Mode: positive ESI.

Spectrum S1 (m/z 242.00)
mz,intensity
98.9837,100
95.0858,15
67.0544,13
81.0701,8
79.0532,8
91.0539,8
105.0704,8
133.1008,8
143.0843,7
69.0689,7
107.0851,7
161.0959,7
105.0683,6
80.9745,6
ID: No confident formula. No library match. Elutes at 793 s.

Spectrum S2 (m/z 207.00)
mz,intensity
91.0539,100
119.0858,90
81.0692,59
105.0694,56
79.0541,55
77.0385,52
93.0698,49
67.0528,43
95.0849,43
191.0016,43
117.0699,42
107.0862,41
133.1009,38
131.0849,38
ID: No confident formula. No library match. Elutes at 792 s.

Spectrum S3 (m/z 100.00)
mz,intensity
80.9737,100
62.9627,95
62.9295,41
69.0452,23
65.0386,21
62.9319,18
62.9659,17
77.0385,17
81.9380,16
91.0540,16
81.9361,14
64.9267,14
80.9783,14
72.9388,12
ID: No confident formula. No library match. Elutes at 792 s.

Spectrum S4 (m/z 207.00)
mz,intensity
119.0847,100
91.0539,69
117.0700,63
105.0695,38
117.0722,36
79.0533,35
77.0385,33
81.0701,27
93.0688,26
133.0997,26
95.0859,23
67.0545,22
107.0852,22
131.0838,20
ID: No confident formula. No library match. Elutes at 791 s.

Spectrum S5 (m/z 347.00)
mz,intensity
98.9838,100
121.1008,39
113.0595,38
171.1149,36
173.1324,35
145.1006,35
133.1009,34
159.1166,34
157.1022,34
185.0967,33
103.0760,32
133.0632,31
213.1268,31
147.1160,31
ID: Fragments with one fitting formula: 121.1008 C9H13+, 113.0595 C6H9O2+. No confident formula. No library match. Elutes at 791 s.

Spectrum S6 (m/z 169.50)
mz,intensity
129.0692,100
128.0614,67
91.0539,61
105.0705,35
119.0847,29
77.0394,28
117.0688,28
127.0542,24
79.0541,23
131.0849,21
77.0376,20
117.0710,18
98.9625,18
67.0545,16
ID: No confident formula. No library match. Elutes at 790 s.

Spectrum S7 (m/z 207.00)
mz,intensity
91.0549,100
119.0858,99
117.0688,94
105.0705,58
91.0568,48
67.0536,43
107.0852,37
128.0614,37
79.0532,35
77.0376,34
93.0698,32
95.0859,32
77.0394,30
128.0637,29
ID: No confident formula. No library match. Elutes at 790 s.

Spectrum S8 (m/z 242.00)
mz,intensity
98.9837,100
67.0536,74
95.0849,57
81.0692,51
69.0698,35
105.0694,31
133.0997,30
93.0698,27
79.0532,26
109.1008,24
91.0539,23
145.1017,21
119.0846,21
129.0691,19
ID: No confident formula. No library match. Elutes at 792 s.

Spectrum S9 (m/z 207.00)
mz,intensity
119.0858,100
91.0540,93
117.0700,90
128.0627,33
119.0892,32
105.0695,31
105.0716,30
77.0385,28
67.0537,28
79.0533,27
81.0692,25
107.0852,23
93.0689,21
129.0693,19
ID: No confident formula. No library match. Elutes at 791 s.

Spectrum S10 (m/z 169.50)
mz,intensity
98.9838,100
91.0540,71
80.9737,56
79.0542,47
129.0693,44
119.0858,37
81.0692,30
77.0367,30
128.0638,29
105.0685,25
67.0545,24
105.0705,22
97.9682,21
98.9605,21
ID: No confident formula. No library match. Elutes at 792 s.

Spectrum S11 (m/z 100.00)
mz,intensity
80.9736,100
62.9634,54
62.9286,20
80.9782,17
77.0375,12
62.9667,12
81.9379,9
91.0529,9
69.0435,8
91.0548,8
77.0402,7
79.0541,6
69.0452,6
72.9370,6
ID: No confident formula. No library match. Elutes at 793 s.

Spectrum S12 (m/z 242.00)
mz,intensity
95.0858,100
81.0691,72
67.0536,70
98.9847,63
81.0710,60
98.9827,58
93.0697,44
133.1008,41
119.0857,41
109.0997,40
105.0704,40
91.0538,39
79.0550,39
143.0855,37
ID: No confident formula. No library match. Elutes at 790 s.

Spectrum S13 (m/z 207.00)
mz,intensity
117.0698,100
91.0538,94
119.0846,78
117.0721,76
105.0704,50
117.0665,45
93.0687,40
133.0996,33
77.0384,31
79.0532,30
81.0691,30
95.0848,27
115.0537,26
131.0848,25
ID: No confident formula. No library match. Elutes at 790 s.

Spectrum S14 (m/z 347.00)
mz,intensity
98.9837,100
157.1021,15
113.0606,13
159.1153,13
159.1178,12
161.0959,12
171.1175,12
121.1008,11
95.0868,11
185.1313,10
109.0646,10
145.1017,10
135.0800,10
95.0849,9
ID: Fragments with one fitting formula: 109.0646 C7H9O+. No confident formula. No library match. Elutes at 792 s.

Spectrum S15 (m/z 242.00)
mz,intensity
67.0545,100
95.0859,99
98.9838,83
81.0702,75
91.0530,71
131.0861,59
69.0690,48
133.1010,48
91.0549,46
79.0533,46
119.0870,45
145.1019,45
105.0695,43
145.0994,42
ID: No confident formula. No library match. Elutes at 791 s.

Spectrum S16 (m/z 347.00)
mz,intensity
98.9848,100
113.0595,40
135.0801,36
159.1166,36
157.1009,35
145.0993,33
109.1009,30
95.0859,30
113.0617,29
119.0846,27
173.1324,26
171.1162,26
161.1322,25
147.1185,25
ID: Fragments with one fitting formula: 113.0595 C6H9O2+, 109.1009 C8H13+, 95.0859 C7H11+. No confident formula. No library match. Elutes at 790 s.

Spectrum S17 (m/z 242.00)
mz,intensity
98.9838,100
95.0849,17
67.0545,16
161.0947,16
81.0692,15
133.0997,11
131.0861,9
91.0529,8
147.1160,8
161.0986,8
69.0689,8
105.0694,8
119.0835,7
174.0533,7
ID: No confident formula. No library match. Elutes at 793 s.

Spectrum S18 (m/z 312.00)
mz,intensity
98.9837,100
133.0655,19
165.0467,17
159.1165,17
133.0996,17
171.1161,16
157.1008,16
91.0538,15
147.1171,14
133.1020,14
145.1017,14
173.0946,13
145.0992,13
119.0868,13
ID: Fragments with one fitting formula: 91.0538 C7H7+. No confident formula. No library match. Elutes at 790 s.

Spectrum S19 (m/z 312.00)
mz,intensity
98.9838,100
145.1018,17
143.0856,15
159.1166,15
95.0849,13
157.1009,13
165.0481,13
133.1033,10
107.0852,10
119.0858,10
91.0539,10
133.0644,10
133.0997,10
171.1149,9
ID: Fragments with one fitting formula: 107.0852 C8H11+, 91.0539 C7H7+. No confident formula. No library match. Elutes at 791 s.

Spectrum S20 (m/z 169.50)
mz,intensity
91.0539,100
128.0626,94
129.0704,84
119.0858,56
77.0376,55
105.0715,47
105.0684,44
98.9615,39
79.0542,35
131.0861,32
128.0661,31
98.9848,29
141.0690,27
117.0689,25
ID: No confident formula. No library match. Elutes at 791 s.

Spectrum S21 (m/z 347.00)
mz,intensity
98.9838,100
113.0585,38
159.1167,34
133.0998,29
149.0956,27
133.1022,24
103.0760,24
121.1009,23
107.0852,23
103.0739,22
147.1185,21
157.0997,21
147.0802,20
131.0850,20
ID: Fragments with one fitting formula: 121.1009 C9H13+, 107.0852 C8H11+. No confident formula. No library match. Elutes at 791 s.

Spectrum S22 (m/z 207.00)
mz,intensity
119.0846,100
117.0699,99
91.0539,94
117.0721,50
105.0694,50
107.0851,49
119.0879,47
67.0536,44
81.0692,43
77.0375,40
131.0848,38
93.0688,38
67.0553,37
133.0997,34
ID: No confident formula. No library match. Elutes at 792 s.

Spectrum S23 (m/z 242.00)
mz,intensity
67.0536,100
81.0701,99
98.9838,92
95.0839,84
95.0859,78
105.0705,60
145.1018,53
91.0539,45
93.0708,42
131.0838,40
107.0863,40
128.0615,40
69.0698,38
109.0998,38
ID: No confident formula. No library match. Elutes at 791 s.

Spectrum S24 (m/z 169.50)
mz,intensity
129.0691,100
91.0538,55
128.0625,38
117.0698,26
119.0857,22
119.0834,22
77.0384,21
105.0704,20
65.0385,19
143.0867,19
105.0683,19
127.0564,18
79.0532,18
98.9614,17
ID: No confident formula. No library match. Elutes at 790 s.

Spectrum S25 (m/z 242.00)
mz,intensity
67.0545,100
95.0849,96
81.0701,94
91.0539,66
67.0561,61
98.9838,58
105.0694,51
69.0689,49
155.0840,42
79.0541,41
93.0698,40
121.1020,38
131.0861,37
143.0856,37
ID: No confident formula. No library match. Elutes at 791 s.

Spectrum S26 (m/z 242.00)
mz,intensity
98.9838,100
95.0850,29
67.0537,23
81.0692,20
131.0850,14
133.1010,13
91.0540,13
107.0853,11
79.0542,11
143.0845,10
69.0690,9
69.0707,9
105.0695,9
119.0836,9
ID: No confident formula. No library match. Elutes at 792 s.

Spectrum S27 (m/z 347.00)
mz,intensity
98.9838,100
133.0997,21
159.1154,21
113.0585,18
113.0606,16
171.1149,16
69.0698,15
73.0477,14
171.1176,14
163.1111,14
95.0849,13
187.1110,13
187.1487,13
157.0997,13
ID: Fragments with one fitting formula: 69.0698 C5H9+. No confident formula. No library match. Elutes at 791 s.

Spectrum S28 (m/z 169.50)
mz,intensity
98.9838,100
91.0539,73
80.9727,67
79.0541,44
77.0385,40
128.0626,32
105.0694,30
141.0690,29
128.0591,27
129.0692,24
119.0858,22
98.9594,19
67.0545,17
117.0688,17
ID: No confident formula. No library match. Elutes at 793 s.

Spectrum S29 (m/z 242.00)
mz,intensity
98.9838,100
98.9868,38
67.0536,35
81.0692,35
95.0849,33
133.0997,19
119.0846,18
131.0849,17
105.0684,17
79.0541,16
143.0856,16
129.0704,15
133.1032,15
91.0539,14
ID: No confident formula. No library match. Elutes at 792 s.

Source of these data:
Organism listed for the study: Water
Run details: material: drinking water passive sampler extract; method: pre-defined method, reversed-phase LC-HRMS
